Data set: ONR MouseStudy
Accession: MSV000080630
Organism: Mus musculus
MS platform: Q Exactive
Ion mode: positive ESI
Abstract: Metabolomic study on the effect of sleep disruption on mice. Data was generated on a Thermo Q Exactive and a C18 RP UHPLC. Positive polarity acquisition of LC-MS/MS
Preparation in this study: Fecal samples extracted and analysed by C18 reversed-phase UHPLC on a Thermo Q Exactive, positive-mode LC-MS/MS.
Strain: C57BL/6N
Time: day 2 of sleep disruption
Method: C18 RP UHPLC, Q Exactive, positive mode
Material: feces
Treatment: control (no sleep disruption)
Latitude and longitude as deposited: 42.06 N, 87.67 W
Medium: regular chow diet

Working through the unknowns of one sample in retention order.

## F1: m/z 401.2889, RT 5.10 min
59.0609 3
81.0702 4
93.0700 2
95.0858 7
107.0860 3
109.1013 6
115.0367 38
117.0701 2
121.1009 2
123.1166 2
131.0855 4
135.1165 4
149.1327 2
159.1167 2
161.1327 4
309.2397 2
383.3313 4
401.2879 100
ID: Tentative composition C20H42NaO6+.
Fragment ions: m/z 81.0702 C6H9+ | m/z 93.0700 C7H9+ | m/z 95.0858 C7H11+ | m/z 107.0860 C8H11+ | m/z 109.1013 C8H13+ | m/z 115.0367 C3H8NaO3+ | m/z 117.0701 C9H9+ | m/z 121.1009 C9H13+ | m/z 123.1166 C9H15+ | m/z 131.0855 C10H11+ | m/z 135.1165 C10H15+ | m/z 149.1327 C11H17+ | m/z 159.1167 C12H15+ | m/z 161.1327 C12H17+ | m/z 309.2397 C17H34NaO3+ (C3H8O3 lost) | m/z 401.2879 C20H42NaO6+ (precursor)

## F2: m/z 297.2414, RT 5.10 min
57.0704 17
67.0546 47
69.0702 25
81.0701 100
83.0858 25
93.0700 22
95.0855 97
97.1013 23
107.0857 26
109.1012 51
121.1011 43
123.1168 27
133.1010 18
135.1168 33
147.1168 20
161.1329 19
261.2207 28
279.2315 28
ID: Tentatively the lipid FA 18:1;O2 (C18H34O4, [M+H-H2O]+).
Fragment ions: m/z 57.0704 C4H9+ | m/z 67.0546 C5H7+ | m/z 69.0702 C5H9+ | m/z 81.0701 C6H9+ | m/z 83.0858 C6H11+ | m/z 93.0700 C7H9+ | m/z 95.0855 C7H11+ | m/z 97.1013 C7H13+ | m/z 107.0857 C8H11+ | m/z 109.1012 C8H13+ | m/z 121.1011 C9H13+ | m/z 123.1168 C9H15+ | m/z 133.1010 C10H13+ | m/z 135.1168 C10H15+ | m/z 147.1168 C11H15+ | m/z 161.1329 C12H17+ | m/z 261.2207 C18H29O+ (2 H2O lost) | m/z 279.2315 C18H31O2+ (H2O lost)

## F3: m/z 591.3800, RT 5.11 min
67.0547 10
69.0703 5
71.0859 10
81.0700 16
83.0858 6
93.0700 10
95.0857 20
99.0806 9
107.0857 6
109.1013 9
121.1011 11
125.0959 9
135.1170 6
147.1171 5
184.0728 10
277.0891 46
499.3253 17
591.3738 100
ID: Fragments with one fitting formula: 147.1171 C11H15+, 135.1170 C10H15+, 121.1011 C9H13+, 109.1013 C8H13+, 107.0857 C8H11+, 95.0857 C7H11+, 93.0700 C7H9+, 83.0858 C6H11+, 81.0700 C6H9+, 71.0859 C5H11+, 69.0703 C5H9+, 67.0547 C5H7+.

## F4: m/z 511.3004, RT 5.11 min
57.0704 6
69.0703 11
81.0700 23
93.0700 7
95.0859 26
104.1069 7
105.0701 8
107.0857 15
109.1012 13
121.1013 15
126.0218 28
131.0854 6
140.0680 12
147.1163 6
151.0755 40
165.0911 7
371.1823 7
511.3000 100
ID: Tentative formulas, best first: C26H43N2O8+ (score 0.54, explains 95%). Top candidate: [M+H]+ of C26H42N2O8. Assuming C26H43N2O8+: assigned ions: 371.1823 C17H27N2O7+, 165.0911 C10H13O2+, 151.0755 C9H11O2+, 147.1163 C11H15+, 131.0854 C10H11+, 121.1013 C9H13+, 109.1012 C8H13+, 107.0857 C8H11+, 105.0701 C8H9+, 104.1069 C5H14NO+, 95.0859 C7H11+, 93.0700 C7H9+, 81.0700 C6H9+, 69.0703 C5H9+, 57.0704 C4H9+.

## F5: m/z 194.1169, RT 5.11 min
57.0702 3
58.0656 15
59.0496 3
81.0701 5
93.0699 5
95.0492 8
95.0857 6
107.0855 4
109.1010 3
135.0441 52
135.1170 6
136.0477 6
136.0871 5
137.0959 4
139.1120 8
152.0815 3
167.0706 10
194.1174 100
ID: Likely formula C11H15NO2 ([M+H]+, ion C11H16NO2+).
Fragment ions: m/z 57.0702 C4H9+ | m/z 58.0656 C3H8N+ | m/z 59.0496 C3H7O+ | m/z 81.0701 C6H9+ | m/z 93.0699 C7H9+ | m/z 95.0492 C6H7O+ (C5H9NO lost) | m/z 95.0857 C7H11+ (C4H5NO2 lost) | m/z 107.0855 C8H11+ (C3H5NO2 lost) | m/z 109.1010 C8H13+ (C3H3NO2 lost) | m/z 135.0441 C8H7O2+ (C3H9N lost) | m/z 135.1170 C10H15+ (CHNO2 lost) | m/z 137.0959 C9H13O+ (C2H3NO lost) | m/z 139.1120 C9H15O+ (C2HNO lost) | m/z 194.1174 C11H16NO2+ (precursor)
Ranked candidates: 3,4-Methylenedioxy-N-methylamphetamine (MDMA), CNC(C)Cc1ccc2c(c1)OCO2 as [M+H]+ 0.20 | (4-carboxyphenyl)methyl-trimethylazanium, C[N+](C)(C)Cc1ccc(C(=O)O)cc1 as [M]+ 0.07 | 1,3-Benzodioxolylbutanamine, CCC(N)Cc1ccc2c(c1)OCO2 as [M+H]+ 0.06 | not listed 0.67

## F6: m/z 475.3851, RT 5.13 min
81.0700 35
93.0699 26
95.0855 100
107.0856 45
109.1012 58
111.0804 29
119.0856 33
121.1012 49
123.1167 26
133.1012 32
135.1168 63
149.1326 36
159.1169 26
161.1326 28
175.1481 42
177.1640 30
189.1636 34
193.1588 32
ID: Tentative formulas, best first: C24H51N4O5+ (score 0.25, explains 100%). Fragments with one fitting formula: 161.1326 C12H17+, 159.1169 C12H15+, 149.1326 C11H17+, 135.1168 C10H15+, 133.1012 C10H13+, 123.1167 C9H15+, 121.1012 C9H13+, 119.0856 C9H11+, 109.1012 C8H13+, 107.0856 C8H11+, 95.0855 C7H11+, 93.0699 C7H9+, 81.0700 C6H9+.

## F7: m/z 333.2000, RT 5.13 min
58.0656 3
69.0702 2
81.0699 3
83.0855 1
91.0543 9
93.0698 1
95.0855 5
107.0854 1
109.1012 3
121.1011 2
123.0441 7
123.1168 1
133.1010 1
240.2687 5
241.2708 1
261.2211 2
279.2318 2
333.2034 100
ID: Fragments with one fitting formula: 133.1010 C10H13+, 123.1168 C9H15+, 121.1011 C9H13+, 109.1012 C8H13+, 107.0854 C8H11+, 95.0855 C7H11+, 93.0698 C7H9+, 91.0543 C7H7+, 83.0855 C6H11+, 81.0699 C6H9+, 69.0702 C5H9+, 58.0656 C3H8N+. Commonly read as 91.0543 (benzyl or tropylium), though other structures fit.

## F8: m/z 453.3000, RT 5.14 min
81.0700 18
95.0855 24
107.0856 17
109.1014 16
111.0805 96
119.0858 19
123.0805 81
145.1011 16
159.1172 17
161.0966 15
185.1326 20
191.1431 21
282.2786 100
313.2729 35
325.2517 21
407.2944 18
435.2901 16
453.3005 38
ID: Likely formula C29H40O4 ([M+H]+, ion C29H41O4+).
Fragment ions: m/z 81.0700 C6H9+ | m/z 95.0855 C7H11+ | m/z 107.0856 C8H11+ | m/z 109.1014 C8H13+ | m/z 111.0805 C7H11O+ | m/z 119.0858 C9H11+ | m/z 123.0805 C8H11O+ | m/z 145.1011 C11H13+ | m/z 159.1172 C12H15+ | m/z 161.0966 C11H13O+ | m/z 185.1326 C14H17+ | m/z 191.1431 C13H19O+ | m/z 325.2517 C23H33O+ | m/z 407.2944 C28H39O2+ (CH2O2 lost) | m/z 435.2901 C29H39O3+ (H2O lost) | m/z 453.3005 C29H41O4+ (precursor)

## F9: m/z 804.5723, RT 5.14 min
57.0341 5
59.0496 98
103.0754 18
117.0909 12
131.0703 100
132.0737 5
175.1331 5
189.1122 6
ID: Tentative composition C39H82NO15+.
Fragment ions: m/z 57.0341 C3H5O+ | m/z 59.0496 C3H7O+ | m/z 103.0754 C5H11O2+ | m/z 117.0909 C6H13O2+ | m/z 131.0703 C6H11O3+ | m/z 175.1331 C9H19O3+ | m/z 189.1122 C9H17O4+
Ranked candidates for C39H78O15 [M+NH4]+: CC(O)COC(C)COC(C)COC(C)COC(C)COC(C)COC(C)COC(C)COC(C)COC(C)COC(C)COC(C)COC(C)C(=O)O (in silico) 0.11 | CC(O)COC(C)COC(C)COC(C)COC(C)COC(C)COC(C)COC(C)COC(C)COC(C)COC(C)COC(C)COCCC(=O)O 0.06 | not listed 0.83

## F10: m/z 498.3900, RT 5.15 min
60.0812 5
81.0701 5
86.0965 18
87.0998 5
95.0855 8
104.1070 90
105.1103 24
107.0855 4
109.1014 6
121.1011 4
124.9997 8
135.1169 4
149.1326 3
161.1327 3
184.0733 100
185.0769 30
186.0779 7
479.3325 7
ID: Fragments with one fitting formula: 109.1014 C8H13+, 104.1070 C5H14NO+, 95.0855 C7H11+, 86.0965 C5H12N+, 60.0812 C3H10N+. Commonly read as 104.1070 (choline), though other structures fit.

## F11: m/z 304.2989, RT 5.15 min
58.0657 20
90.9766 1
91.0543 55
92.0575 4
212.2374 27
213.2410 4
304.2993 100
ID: Likely Benzododecinium, CCCCCCCCCCCC[N+](C)(C)Cc1ccccc1 or a close isomer (C21H38N, [M]+).
Fragment ions: m/z 58.0657 C3H8N+ | m/z 91.0543 C7H7+ | m/z 212.2374 C14H30N+ (C7H8 lost) | m/z 304.2993 C21H38N+ (precursor)
Ranked candidates for C21H38N [M]+: Benzododecinium, CCCCCCCCCCCC[N+](C)(C)Cc1ccccc1 0.81 | not listed 0.19

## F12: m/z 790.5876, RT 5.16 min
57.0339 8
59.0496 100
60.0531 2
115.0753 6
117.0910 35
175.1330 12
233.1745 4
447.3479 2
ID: [M+NH4]+ of C39H80O14, probably CC(O)COC(C)COC(C)COC(C)COC(C)COC(C)COC(C)COC(C)COC(C)COC(C)COC(C)COC(C)COC(C)CO.
Fragment ions: m/z 57.0339 C3H5O+ | m/z 59.0496 C3H7O+ | m/z 115.0753 C6H11O2+ | m/z 117.0910 C6H13O2+ | m/z 175.1330 C9H19O3+ | m/z 233.1745 C12H25O4+
Ranked candidates for C39H80O14 [M+NH4]+: CC(O)COC(C)COC(C)COC(C)COC(C)COC(C)COC(C)COC(C)COC(C)COC(C)COC(C)COC(C)COC(C)CO 0.77 | not listed 0.23

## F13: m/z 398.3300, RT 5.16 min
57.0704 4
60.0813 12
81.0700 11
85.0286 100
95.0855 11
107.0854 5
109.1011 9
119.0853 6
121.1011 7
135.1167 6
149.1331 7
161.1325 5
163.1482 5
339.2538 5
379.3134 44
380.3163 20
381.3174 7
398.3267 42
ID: Tentative composition C23H44NO4+.
Fragment ions: m/z 57.0704 C4H9+ | m/z 60.0813 C3H10N+ | m/z 81.0700 C6H9+ | m/z 85.0286 C4H5O2+ | m/z 95.0855 C7H11+ | m/z 107.0854 C8H11+ | m/z 109.1011 C8H13+ | m/z 119.0853 C9H11+ | m/z 121.1011 C9H13+ | m/z 135.1167 C10H15+ | m/z 149.1331 C11H17+ | m/z 161.1325 C12H17+ | m/z 163.1482 C12H19+ | m/z 339.2538 C20H35O4+ (C3H9N lost) | m/z 398.3267 C23H44NO4+ (precursor)

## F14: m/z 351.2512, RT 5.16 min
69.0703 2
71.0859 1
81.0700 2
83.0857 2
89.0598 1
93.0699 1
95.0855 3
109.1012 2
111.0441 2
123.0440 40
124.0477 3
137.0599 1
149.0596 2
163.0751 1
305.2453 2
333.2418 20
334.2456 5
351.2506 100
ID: Tentative composition C21H35O4+. This scan alone may not settle the call.
Fragment ions: m/z 69.0703 C5H9+ | m/z 81.0700 C6H9+ | m/z 83.0857 C6H11+ | m/z 95.0855 C7H11+ | m/z 109.1012 C8H13+ | m/z 111.0441 C6H7O2+ | m/z 123.0440 C7H7O2+ | m/z 333.2418 C21H33O3+ (H2O lost) | m/z 351.2506 C21H35O4+ (precursor)

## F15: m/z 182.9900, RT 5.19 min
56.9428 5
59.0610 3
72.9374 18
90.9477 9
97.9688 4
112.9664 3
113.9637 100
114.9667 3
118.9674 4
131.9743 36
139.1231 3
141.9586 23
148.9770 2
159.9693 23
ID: Likely inorganic or metal-containing ion.

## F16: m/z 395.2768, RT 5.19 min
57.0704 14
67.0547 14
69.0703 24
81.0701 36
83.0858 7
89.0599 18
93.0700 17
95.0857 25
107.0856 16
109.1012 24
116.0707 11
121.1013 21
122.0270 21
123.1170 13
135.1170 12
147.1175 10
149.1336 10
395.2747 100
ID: Fragments with one fitting formula: 149.1336 C11H17+, 147.1175 C11H15+, 135.1170 C10H15+, 123.1170 C9H15+, 121.1013 C9H13+, 116.0707 C5H10NO2+, 109.1012 C8H13+, 107.0856 C8H11+, 95.0857 C7H11+, 93.0700 C7H9+, 89.0599 C4H9O2+, 83.0858 C6H11+, 81.0701 C6H9+, 69.0703 C5H9+, 67.0547 C5H7+, 57.0704 C4H9+. Commonly read as 89.0599 (polyethylene glycol unit), though other structures fit.

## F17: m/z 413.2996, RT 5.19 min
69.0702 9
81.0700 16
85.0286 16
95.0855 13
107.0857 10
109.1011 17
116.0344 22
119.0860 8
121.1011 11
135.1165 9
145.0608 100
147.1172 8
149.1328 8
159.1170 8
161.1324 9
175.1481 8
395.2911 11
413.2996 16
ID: Tentative formulas, best first: C22H41N2O5+ (score 0.80, explains 96%). Top candidate: [M+H]+ of C22H40N2O5. Assuming C22H41N2O5+: fragments: 395.2911 C22H39N2O4+, 175.1481 C13H19+, 161.1324 C12H17+, 159.1170 C12H15+, 149.1328 C11H17+, 147.1172 C11H15+, 145.0608 C5H9N2O3+, 135.1165 C10H15+, 121.1011 C9H13+, 119.0860 C9H11+, 116.0344 C4H6NO3+, 109.1011 C8H13+, 107.0857 C8H11+, 95.0855 C7H11+, 85.0286 C4H5O2+, 81.0700 C6H9+, 69.0702 C5H9+. Losses from the precursor: H2O to 395.2911.

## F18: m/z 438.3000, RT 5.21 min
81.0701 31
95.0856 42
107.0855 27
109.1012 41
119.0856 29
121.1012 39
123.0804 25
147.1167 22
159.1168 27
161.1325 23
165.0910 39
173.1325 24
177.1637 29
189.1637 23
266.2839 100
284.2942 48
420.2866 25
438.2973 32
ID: Probably LPE O-16:1, C21H44NO6P, as [M+H]+. This scan alone may not settle the call.
Fragment ions: m/z 81.0701 C6H9+ | m/z 95.0856 C7H11+ | m/z 107.0855 C8H11+ | m/z 109.1012 C8H13+ | m/z 119.0856 C9H11+ | m/z 121.1012 C9H13+ | m/z 123.0804 C8H11O+ | m/z 147.1167 C11H15+ | m/z 159.1168 C12H15+ | m/z 161.1325 C12H17+ | m/z 165.0910 C10H13O2+ | m/z 173.1325 C13H17+ | m/z 177.1637 C13H21+ | m/z 189.1637 C14H21+ | m/z 266.2839 C18H36N+ | m/z 284.2942 C18H38NO+ | m/z 420.2866 C21H43NO5P+ (H2O lost) | m/z 438.2973 C21H45NO6P+ (precursor)

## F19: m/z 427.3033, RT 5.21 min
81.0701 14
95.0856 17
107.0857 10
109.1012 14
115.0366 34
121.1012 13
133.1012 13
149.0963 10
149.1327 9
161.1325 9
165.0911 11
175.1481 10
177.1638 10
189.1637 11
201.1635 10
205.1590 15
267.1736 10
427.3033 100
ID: Fragments with one fitting formula: 161.1325 C12H17+, 149.1327 C11H17+, 133.1012 C10H13+, 121.1012 C9H13+, 109.1012 C8H13+, 107.0857 C8H11+, 95.0856 C7H11+, 81.0701 C6H9+.

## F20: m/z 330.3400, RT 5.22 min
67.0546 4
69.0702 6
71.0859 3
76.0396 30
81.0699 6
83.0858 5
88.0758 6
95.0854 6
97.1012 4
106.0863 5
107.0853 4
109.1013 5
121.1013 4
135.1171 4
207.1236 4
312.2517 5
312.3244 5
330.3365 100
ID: Fragments with one fitting formula: 121.1013 C9H13+, 109.1013 C8H13+, 107.0853 C8H11+, 106.0863 C4H12NO2+, 97.1012 C7H13+, 95.0854 C7H11+, 88.0758 C4H10NO+, 83.0858 C6H11+, 81.0699 C6H9+, 76.0396 C2H6NO2+, 71.0859 C5H11+, 69.0702 C5H9+, 67.0546 C5H7+.

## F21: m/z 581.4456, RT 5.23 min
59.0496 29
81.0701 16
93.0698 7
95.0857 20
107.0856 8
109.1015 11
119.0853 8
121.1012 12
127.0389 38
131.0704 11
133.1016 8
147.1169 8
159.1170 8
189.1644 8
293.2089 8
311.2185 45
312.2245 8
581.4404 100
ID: Fragments with one fitting formula: 159.1170 C12H15+, 147.1169 C11H15+, 133.1016 C10H13+, 121.1012 C9H13+, 119.0853 C9H11+, 109.1015 C8H13+, 107.0856 C8H11+, 95.0857 C7H11+, 93.0698 C7H9+, 81.0701 C6H9+, 59.0496 C3H7O+.

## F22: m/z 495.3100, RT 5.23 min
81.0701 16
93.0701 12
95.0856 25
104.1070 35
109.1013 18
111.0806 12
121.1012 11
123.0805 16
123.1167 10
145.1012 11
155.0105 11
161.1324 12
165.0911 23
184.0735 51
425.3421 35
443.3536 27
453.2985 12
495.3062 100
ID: Losses from the precursor: C2H2O to 453.2985. Fragments with one fitting formula: 161.1324 C12H17+, 145.1012 C11H13+, 123.1167 C9H15+, 121.1012 C9H13+, 109.1013 C8H13+, 104.1070 C5H14NO+, 95.0856 C7H11+, 93.0701 C7H9+, 81.0701 C6H9+. Commonly read as 104.1070 (choline), though other structures fit.

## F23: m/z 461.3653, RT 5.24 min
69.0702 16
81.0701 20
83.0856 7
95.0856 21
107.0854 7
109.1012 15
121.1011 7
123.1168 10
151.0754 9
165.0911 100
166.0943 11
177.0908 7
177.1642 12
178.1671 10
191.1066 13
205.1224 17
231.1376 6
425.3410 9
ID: Composition C29H49O4+; not identified further. This scan alone may not settle the call.
Fragment ions: m/z 69.0702 C5H9+ | m/z 81.0701 C6H9+ | m/z 83.0856 C6H11+ | m/z 95.0856 C7H11+ | m/z 107.0854 C8H11+ | m/z 109.1012 C8H13+ | m/z 121.1011 C9H13+ | m/z 123.1168 C9H15+ | m/z 151.0754 C9H11O2+ | m/z 165.0911 C10H13O2+ | m/z 177.0908 C11H13O2+ | m/z 177.1642 C13H21+ | m/z 191.1066 C12H15O2+ | m/z 205.1224 C13H17O2+ | m/z 231.1376 C15H19O2+ | m/z 425.3410 C29H45O2+ (2 H2O lost)
Ranked candidates for C29H48O4 [M+H]+: 13'-carboxy-alpha-tocopherol, Cc1c(C)c2c(c(C)c1O)CCC(C)(CCCC(C)CCCC(C)CCCC(C)C(=O)O)O2 0.24 | not listed 0.76

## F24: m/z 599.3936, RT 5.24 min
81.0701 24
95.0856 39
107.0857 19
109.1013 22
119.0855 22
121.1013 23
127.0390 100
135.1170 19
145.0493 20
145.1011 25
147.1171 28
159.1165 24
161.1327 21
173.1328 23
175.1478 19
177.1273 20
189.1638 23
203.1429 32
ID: Likely formula C36H54O7 ([M+H]+, ion C36H55O7+).
Fragment ions: m/z 81.0701 C6H9+ | m/z 95.0856 C7H11+ | m/z 107.0857 C8H11+ | m/z 109.1013 C8H13+ | m/z 119.0855 C9H11+ | m/z 121.1013 C9H13+ | m/z 127.0390 C6H7O3+ | m/z 135.1170 C10H15+ | m/z 145.0493 C6H9O4+ | m/z 145.1011 C11H13+ | m/z 147.1171 C11H15+ | m/z 159.1165 C12H15+ | m/z 161.1327 C12H17+ | m/z 173.1328 C13H17+ | m/z 175.1478 C13H19+ | m/z 177.1273 C12H17O+ | m/z 189.1638 C14H21+ | m/z 203.1429 C14H19O+

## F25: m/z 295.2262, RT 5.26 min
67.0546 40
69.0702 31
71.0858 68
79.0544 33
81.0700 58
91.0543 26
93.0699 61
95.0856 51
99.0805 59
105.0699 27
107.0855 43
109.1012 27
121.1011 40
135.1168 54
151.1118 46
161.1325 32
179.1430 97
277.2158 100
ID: Likely formula C18H30O3 ([M+H]+, ion C18H31O3+).
Fragment ions: m/z 67.0546 C5H7+ | m/z 69.0702 C5H9+ | m/z 71.0858 C5H11+ | m/z 79.0544 C6H7+ | m/z 81.0700 C6H9+ | m/z 91.0543 C7H7+ | m/z 93.0699 C7H9+ | m/z 95.0856 C7H11+ | m/z 99.0805 C6H11O+ | m/z 105.0699 C8H9+ | m/z 107.0855 C8H11+ | m/z 109.1012 C8H13+ | m/z 121.1011 C9H13+ | m/z 135.1168 C10H15+ | m/z 151.1118 C10H15O+ | m/z 161.1325 C12H17+ | m/z 179.1430 C12H19O+ | m/z 277.2158 C18H29O2+ (H2O lost)
